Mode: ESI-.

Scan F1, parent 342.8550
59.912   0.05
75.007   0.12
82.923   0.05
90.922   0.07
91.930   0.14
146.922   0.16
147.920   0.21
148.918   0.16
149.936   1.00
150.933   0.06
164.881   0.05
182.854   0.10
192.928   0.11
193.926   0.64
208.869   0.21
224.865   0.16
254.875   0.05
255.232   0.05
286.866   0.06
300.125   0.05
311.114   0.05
Reads as inorganic or metal-containing ion. Confidence 0.80. tR 451 s. CE 21.5.

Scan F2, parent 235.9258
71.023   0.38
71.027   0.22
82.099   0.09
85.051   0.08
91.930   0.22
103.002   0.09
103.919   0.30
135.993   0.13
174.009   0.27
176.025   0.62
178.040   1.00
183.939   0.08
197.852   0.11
Reads as inorganic or metal-containing ion. A better scan would help confirm this. Confidence 0.78. tR 450 s. CE 21.5.

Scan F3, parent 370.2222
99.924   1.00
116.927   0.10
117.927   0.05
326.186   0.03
Tentative composition C22H29N2O3-. What was isolated is the M+1 isotope of that ion. The spectrum may be mixed. tR 448 s. CE 21.5.

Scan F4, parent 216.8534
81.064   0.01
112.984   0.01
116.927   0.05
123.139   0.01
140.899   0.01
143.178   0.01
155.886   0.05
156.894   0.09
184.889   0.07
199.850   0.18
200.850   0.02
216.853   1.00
Reads as inorganic or metal-containing ion. Confidence 0.80. tR 450 s. CE 21.5.

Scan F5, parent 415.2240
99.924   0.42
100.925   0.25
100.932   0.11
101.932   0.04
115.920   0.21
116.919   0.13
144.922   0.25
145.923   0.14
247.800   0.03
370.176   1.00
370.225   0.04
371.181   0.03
Tentative composition C23H31N2O5-. A better scan would help confirm this. Much of the strong signal is not assigned to this ion. The spectrum may be mixed. tR 451 s. CE 21.5.

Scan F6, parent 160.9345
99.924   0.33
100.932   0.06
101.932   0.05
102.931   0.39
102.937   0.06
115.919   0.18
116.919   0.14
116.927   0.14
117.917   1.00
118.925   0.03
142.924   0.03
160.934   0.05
Reads as inorganic or metal-containing ion. Confidence 0.80. The spectrum may be mixed. tR 452 s. CE 21.5.

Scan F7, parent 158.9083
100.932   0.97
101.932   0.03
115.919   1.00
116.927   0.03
Reads as inorganic or metal-containing ion. Confidence 0.80. The spectrum may be mixed. tR 450 s. CE 21.5.

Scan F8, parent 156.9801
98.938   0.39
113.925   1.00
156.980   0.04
Reads as inorganic or metal-containing ion. Confidence 0.80. tR 449 s. CE 21.5.

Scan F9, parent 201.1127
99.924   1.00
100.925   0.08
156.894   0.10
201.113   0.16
Reads as inorganic or metal-containing ion. Confidence 0.80. The spectrum may be mixed. tR 445 s. CE 21.5.

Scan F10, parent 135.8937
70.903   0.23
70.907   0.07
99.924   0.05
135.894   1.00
Reads as inorganic or metal-containing ion. A better scan would help confirm this. Confidence 0.78. tR 452 s. CE 21.5.

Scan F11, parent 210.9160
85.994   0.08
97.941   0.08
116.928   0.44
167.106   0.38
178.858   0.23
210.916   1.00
Reads as inorganic or metal-containing ion. A better scan would help confirm this. Confidence 0.78. tR 447 s. CE 21.5.

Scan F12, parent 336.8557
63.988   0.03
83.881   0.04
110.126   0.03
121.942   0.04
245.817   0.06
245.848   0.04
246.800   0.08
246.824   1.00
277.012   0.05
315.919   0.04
Reads as inorganic or metal-containing ion. A better scan would help confirm this. Confidence 0.78. tR 452 s. CE 21.5.

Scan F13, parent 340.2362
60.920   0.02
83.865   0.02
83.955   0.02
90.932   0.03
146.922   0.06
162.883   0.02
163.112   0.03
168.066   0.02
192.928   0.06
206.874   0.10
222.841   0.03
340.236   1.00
Ion formula C23H31O2-; adduct and structure open. What was isolated is the M+1 isotope of that ion. The spectrum may be mixed. tR 449 s. CE 21.5.

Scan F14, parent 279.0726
75.037   0.15
99.007   0.38
129.018   1.00 C5H5O4-
173.008   0.22
Tentative composition C10H15O9-. A better scan would help confirm this. Confidence 0.72. tR 450 s. CE 21.5.

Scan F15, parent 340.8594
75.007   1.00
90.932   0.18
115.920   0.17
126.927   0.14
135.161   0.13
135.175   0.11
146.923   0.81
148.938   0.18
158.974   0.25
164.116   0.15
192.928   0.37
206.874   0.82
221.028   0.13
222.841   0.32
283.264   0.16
Reads as inorganic or metal-containing ion. Confidence 0.80. The spectrum may be mixed. tR 450 s. CE 21.5.

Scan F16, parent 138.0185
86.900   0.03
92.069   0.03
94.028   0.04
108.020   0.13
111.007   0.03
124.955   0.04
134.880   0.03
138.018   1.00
Reads as inorganic or metal-containing ion. A better scan would help confirm this. Confidence 0.78. tR 449 s. CE 21.5.

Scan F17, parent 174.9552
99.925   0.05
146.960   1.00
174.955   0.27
Reads as inorganic or metal-containing ion. Confidence 0.80. tR 450 s. CE 21.5.

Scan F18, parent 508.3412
196.037   0.08 C5H11NO5P-
311.296   0.90 C20H39O2-
508.341   1.00 precursor
Probably LPE 20:0, C25H52NO7P, as [M-H]-. Confidence 0.73. tR 445 s. CE 21.5.

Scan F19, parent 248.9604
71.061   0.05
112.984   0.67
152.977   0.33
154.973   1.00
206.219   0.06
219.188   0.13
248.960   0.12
Reads as inorganic or metal-containing ion. Confidence 0.80. tR 447 s. CE 21.5.

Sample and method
Organism or sample type: Solanum lycopersicum
Mass spectrometer: Thermo Q Exactive Plus Orbitrap
Study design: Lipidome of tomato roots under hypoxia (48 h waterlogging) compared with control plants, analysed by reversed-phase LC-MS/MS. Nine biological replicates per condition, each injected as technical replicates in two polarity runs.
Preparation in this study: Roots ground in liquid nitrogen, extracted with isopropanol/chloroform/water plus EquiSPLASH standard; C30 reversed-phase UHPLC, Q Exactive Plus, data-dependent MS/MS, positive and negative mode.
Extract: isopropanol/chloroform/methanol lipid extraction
Treatment: hypoxia (48 h waterlogging)
Material: roots
Strain: Moneymaker
Method: C30 reversed phase, negative mode
Dataset: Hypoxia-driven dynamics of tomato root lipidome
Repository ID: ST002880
